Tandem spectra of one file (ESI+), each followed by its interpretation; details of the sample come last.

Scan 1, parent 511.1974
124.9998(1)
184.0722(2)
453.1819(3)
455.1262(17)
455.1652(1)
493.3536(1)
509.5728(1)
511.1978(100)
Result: Tentative composition C23H38NaO7P2+. This ion alone may not settle the call. Retention 2.2 min.

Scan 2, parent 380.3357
89.0599(16)
133.0852(20)
151.0964(5) C6H15O4+
177.1115(6)
195.1217(100) C8H19O5+
251.0484(6)
320.2007(4)
363.3085(74) C20H43O5+ (NH3 lost)
380.3360(46) C20H46NO5+ (precursor)
Result: [M+NH4]+ of C20H42O5; probably 3,6,9,12-Tetraoxatetracosan-1-ol, CCCCCCCCCCCCOCCOCCOCCOCCO or a near isomer. Likely class: Organooxygen compounds. Retention 1.8 min.
Possible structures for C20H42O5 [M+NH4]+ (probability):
  3,6,9,12-Tetraoxatetracosan-1-ol, CCCCCCCCCCCCOCCOCCOCCOCCO: 0.79
  2-[2-[2-[2-(3-methylundecoxy)ethoxy]ethoxy]ethoxy]ethanol, CCCCCCCCC(C)CCOCCOCCOCCOCCO: 0.04
  none of these: 0.17

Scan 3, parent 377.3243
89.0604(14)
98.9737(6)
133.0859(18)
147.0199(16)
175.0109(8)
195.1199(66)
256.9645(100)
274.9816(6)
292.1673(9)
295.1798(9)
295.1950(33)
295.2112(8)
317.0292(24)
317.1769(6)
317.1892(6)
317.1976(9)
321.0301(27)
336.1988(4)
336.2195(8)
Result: Tentative composition C21H45O5+. This scan alone may not settle the call. Retention 2.2 min.

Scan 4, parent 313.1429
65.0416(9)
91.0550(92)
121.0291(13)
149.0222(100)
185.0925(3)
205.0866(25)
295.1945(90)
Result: Composition C19H21O4+; not identified further. This scan alone may not settle the call. Retention 2.3 min.

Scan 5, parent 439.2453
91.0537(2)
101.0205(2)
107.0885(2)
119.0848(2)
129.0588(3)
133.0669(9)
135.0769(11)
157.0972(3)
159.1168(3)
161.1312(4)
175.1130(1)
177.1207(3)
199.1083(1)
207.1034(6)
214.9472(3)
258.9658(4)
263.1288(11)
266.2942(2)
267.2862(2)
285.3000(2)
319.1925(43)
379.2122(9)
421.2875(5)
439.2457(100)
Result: Small ions: 161.1312 C12H17+, 159.1168 C12H15+. Retention 1.9 min.

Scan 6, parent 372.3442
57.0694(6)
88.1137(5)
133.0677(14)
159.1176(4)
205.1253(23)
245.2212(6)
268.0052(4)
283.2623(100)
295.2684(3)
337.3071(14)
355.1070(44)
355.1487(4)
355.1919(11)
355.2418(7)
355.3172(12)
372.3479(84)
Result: Tentative composition C22H46NO3+. The call may need more than this one scan. Retention 1.8 min.

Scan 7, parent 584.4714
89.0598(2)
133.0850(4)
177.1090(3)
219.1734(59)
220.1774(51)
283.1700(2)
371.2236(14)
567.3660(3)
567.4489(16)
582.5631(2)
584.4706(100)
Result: Tentative composition C30H66NO9+. This scan alone may not settle the call. Retention 2.5 min.

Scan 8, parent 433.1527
83.0506(2)
98.9804(2)
147.0198(5)
147.1162(5) C11H15+
175.0194(3)
215.1416(2) C15H19O+
223.0516(6)
244.9992(3)
271.2094(4)
279.1155(2) C22H15+
321.0276(23) C16H11NaO4P+
335.1709(6)
377.0910(47) C20H19NaO4P+ (C4H8 lost)
392.1798(3)
433.1514(100) C24H27NaO4P+ (precursor)
Result: Ion C24H27NaO4P+, likely [M+Na]+ of C24H27O4P; structure open. This ion alone may not settle the call. Retention 2.2 min.

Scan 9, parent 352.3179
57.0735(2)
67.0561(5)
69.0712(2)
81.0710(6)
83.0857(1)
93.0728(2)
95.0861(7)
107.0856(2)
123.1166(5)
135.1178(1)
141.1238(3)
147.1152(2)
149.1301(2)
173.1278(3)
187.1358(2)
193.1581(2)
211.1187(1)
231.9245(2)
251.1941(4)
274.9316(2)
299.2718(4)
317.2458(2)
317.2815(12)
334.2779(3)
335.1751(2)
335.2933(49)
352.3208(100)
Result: Tentative formulas, best first: C22H42NO2+ 0.57. The first would be C22H41NO2 as [M+H]+. If C22H42NO2+: peaks explained: 335.2933 C22H39O2+, 317.2815 C22H37O+, 299.2718 C22H35+, 193.1581 C13H21O+, 123.1166 C9H15+, 95.0861 C7H11+. Precursor loses H2O + NH3 to 317.2815. Retention 2.0 min.

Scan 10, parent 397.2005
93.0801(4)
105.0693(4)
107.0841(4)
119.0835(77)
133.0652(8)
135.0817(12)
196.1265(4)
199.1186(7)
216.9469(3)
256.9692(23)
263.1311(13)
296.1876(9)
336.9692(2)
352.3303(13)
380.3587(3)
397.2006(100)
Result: Tentative composition C24H29O5+. This scan alone may not settle the call. Retention 2.1 min.

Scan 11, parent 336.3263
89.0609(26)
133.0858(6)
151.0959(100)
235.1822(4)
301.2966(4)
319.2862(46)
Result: Tentative composition C22H42NO+. This scan alone may not settle the call. Much of the strong signal is not assigned to this ion. Retention 1.8 min.

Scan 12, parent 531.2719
119.0858(51) C9H11+
133.0640(13) C9H9O+
235.1470(2) C18H19+
243.1004(2)
263.1275(5) C15H19O4+
307.1161(4) C16H19O6+
397.2000(8) C24H29O5+
411.1776(6) C24H27O6+
531.2721(100) C33H39O6+ (precursor)
Result: Tentative composition C33H39O6+. This ion alone may not settle the call. Retention 2.1 min.

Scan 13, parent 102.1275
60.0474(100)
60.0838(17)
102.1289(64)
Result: Tentative composition C6H16N+. Much of the strong signal is not assigned to this ion. Retention 2.3 min.

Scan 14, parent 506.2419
147.0201(10) C5H8O3P+
241.0619(3)
321.0270(39) C11H15O7P2+
377.0908(100) C15H23O7P2+
433.1521(54) C19H31O7P2+ (C4H11N lost)
489.2154(90) C23H39O7P2+ (NH3 lost)
506.2410(23) C23H42NO7P2+ (precursor)
Result: Ion C23H42NO7P2+, likely [M+NH4]+ of C23H38O7P2; structure open. Retention 2.1 min.
Possible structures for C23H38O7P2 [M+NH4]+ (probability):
  CC(C)(C)c1cc(C(C)(C)C)c(OP2OCC3(CO2)COP(=O)(O)OC3)c(C(C)(C)C)c1 (in silico): 0.18
  none of these: 0.82

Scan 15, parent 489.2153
147.0196(12) C5H8O3P+
175.0156(3)
241.0638(4)
321.0295(33)
377.0899(100) C15H23O7P2+
433.1516(47) C19H31O7P2+ (C4H8 lost)
489.2155(79) C23H39O7P2+ (precursor)
Result: Tentative composition C23H39O7P2+. This ion alone may not settle the call. Retention 2.2 min.

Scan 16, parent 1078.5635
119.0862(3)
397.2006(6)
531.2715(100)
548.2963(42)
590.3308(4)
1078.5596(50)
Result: Tentative composition C66H80NO12+. This ion alone may not settle the call. Much of the strong signal is not assigned to this ion. Retention 2.2 min.

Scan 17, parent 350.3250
89.0605(26)
133.0851(8)
151.0956(100) C6H15O4+
333.2996(41) C19H41O4+ (NH3 lost)
350.3229(40) C19H44NO4+ (precursor)
Result: Tentatively 2-[2-(2-tridecoxyethoxy)ethoxy]ethanol, CCCCCCCCCCCCCOCCOCCOCCO or a related isomer (C19H40O4, [M+NH4]+). Likely class: Organooxygen compounds. Retention 2.3 min.
Possible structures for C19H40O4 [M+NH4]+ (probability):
  2-[2-(2-tridecoxyethoxy)ethoxy]ethanol, CCCCCCCCCCCCCOCCOCCOCCO: 0.51
  none of these: 0.49

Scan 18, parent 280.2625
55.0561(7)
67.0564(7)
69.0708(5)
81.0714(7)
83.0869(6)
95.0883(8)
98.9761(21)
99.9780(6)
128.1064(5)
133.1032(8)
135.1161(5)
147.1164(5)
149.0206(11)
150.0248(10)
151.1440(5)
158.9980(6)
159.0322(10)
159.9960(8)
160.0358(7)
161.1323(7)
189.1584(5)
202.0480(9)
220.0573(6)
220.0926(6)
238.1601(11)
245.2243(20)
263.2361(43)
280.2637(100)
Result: A weak lead: FA 18:2 amide, C18H33NO, [M+H]+. Retention 2.2 min.

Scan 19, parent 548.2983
119.0853(38) C9H11+
133.0641(8) C9H9O+
263.1260(13) C15H19O4+
307.1154(4) C16H19O6+
397.1994(13) C24H29O5+
411.1800(7) C24H27O6+
531.2714(100) C33H39O6+ (NH3 lost)
548.2963(21) C33H42NO6+ (precursor)
Result: Ion C33H42NO6+, likely [M+NH4]+ of C33H38O6; structure open. Retention 2.2 min.

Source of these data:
Study organism: Homo sapiens
Dataset: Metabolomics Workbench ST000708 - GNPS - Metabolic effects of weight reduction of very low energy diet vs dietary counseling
Tags: Metabolomics Workbench, ST000708, MS analysis
